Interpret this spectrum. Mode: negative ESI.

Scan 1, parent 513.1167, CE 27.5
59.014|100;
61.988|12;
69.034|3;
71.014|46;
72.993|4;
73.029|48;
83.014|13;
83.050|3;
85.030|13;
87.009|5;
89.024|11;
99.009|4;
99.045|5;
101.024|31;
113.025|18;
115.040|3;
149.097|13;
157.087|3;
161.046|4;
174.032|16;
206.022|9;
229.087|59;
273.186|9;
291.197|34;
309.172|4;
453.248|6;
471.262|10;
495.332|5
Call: Main product ions: 229.087 C14H13O3-, 113.025 C5H5O3-, 101.024 C4H5O3-, 73.029 C3H5O2-, 71.014 C3H3O2-, 59.014 C2H3O2-. Tentative composition C23H26ClO11-.

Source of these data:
Species named by the depositors: Ficus carica
Acquired on: Q Exactive
Project: Reference metabolome of Ficus carica, several tissues, redundant spectra removed
